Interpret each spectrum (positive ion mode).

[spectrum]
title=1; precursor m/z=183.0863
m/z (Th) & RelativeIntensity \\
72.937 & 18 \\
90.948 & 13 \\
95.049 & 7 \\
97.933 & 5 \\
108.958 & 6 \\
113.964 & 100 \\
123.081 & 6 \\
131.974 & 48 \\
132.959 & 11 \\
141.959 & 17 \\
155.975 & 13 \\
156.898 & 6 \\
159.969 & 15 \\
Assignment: Ion formula C6H15O6+; adduct and structure open. Some main peaks are unassigned, so the spectrum may be mixed. It comes off at 122 s.

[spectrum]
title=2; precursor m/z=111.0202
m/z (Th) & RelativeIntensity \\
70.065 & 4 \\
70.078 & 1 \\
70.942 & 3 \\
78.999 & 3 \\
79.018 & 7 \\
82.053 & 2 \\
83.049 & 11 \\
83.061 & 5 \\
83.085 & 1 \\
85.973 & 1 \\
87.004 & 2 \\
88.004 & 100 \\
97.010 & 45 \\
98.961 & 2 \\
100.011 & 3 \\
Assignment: Not annotated. It comes off at 142 s.

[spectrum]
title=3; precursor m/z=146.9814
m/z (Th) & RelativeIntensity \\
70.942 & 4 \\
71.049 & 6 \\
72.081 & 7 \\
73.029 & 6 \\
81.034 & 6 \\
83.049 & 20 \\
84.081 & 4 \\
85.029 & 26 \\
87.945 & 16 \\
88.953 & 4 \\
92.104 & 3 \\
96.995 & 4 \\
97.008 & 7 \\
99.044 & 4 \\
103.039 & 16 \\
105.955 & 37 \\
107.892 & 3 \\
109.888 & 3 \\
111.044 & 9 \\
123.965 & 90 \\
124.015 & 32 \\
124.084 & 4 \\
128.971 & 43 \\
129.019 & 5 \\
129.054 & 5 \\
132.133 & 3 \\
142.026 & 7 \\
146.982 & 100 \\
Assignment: Precursor loses H2O to 128.971. It comes off at 142 s.

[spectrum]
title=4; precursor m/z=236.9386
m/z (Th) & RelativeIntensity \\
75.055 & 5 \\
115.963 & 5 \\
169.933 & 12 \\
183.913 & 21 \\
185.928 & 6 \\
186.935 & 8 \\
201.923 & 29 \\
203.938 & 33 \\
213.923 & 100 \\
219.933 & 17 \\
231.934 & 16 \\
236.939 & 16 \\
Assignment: Reads as inorganic or metal-containing ion. Confidence 0.80. It comes off at 143 s.

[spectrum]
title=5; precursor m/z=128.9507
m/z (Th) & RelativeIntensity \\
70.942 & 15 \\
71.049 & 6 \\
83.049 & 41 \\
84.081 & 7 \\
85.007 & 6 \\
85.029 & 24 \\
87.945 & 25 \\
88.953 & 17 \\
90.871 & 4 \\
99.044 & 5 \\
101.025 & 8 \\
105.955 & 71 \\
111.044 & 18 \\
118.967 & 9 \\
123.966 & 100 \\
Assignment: Unassigned. It comes off at 144 s.

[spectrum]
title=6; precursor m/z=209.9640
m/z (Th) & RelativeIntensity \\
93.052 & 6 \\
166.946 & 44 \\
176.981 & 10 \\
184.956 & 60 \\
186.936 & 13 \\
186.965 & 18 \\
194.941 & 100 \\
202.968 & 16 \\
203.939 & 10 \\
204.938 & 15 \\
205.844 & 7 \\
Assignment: Reads as inorganic or metal-containing ion. Confidence 0.80. It comes off at 145 s.

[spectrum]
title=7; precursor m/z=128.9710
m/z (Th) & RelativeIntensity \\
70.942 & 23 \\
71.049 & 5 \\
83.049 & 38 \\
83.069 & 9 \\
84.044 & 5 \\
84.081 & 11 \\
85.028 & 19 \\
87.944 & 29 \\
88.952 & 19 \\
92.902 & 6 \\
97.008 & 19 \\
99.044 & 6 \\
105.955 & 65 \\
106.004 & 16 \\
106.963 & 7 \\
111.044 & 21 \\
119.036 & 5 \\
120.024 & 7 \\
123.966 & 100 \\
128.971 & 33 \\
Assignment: Not annotated. It comes off at 145 s.

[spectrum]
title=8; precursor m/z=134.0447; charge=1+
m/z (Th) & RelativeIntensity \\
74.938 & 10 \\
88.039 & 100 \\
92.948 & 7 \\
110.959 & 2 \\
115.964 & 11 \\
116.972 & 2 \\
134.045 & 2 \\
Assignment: Tentatively Aspartic acid, NC(CC(=O)O)C(=O)O (C4H7NO4, [M+H]+). Class: Carboxylic acids and derivatives. Confidence 0.52. It comes off at 149 s.
Peak formulas, by exact mass: 134.045 C4H8NO4+ precursor | 88.039 C3H6NO2+ (loss of CH2O2)
Possible structures for C4H7NO4 [M+H]+ (probability): 52% Aspartic acid, NC(CC(=O)O)C(=O)O | 4% Iminodiacetic acid, O=C(O)CNCC(=O)O | 44% not listed

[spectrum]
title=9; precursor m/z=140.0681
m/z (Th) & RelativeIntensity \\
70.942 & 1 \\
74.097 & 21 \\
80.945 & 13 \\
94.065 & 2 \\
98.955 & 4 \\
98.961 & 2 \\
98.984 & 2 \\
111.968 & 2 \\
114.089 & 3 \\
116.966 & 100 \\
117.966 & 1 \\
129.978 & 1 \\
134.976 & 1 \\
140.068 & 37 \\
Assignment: Reads as inorganic or metal-containing ion. Confidence 0.80. It comes off at 151 s.

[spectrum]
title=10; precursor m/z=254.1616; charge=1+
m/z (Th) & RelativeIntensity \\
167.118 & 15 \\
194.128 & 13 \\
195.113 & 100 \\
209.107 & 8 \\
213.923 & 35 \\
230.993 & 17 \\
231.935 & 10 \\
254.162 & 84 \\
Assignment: [M+H]+ of C11H19N5O2; a weak lead is Verpacamide A, NC(N)=NCCCC1NC(=O)C2CCCN2C1=O or something close to it. Class: Carboxylic acids and derivatives. Confidence 0.65. It comes off at 152 s.
Peak formulas, by exact mass: 254.162 C11H20N5O2+ precursor | 195.113 C10H15N2O2+ (loss of CH5N3) | 194.128 C10H16N3O+ (loss of CH4N2O) | 167.118 C9H15N2O+ (loss of C2H5N3O)
Possible structures for C11H19N5O2 [M+H]+ (probability): 65% Verpacamide A, NC(N)=NCCCC1NC(=O)C2CCCN2C1=O | 35% not listed

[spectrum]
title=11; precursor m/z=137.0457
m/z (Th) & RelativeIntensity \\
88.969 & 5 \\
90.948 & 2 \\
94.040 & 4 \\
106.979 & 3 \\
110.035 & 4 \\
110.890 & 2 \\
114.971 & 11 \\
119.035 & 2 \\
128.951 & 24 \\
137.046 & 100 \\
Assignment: Ion formula C5H5N4O+; adduct and structure open. It comes off at 155 s.

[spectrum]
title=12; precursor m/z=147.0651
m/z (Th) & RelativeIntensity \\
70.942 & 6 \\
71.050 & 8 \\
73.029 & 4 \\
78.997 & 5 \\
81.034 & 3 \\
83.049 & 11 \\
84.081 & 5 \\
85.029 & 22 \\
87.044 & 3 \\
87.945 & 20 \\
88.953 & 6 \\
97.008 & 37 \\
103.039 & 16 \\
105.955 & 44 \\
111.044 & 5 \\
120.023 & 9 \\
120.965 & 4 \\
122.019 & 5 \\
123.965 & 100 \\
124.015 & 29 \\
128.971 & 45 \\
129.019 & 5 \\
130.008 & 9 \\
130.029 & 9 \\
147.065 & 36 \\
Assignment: Ion formula probably C6H11O4+. Some main peaks are unassigned, so the spectrum may be mixed. It comes off at 155 s.

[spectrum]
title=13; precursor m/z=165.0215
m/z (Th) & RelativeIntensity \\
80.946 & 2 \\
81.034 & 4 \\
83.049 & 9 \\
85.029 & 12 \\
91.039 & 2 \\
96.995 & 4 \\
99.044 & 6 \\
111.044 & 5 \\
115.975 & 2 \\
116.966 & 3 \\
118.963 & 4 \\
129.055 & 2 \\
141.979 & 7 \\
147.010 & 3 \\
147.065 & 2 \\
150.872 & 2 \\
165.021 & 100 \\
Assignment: Ion formula probably C5H9O4S+. Confidence 0.51. It comes off at 157 s.
Peak formulas, by exact mass: 165.021 C5H9O4S+ precursor | 147.010 C5H7O3S+ (loss of H2O) | 99.044 C5H7O2+ (loss of H2O2S) | 96.995 CH5O3S+ (loss of C4H4O) | 91.039 C3H7O3+ (loss of C2H2OS) | 85.029 C4H5O2+ (loss of CH4O2S) | 83.049 C5H7O+ (loss of H2O3S) | 81.034 C5H5O+ (loss of H4O3S)

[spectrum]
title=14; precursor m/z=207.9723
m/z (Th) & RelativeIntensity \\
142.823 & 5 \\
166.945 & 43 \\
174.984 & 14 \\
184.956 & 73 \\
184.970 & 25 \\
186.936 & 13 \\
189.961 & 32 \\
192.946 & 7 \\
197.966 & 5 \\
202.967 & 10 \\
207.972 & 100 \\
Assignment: Reads as inorganic or metal-containing ion. Confidence 0.80. It comes off at 158 s.

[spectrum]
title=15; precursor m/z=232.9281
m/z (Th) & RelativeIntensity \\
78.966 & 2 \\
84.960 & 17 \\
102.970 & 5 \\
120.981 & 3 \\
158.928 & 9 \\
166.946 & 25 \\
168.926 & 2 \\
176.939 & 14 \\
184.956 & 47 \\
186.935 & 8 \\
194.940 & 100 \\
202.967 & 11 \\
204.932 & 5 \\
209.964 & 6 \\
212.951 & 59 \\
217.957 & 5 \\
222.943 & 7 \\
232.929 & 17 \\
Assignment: Reads as inorganic or metal-containing ion. Confidence 0.80. It comes off at 163 s.

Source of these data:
Mass spectrometer: Q Exactive
Method: Q Exactive, Scherzo column
Run type: blank
Project: Fungal symbiont annotation validation
MassIVE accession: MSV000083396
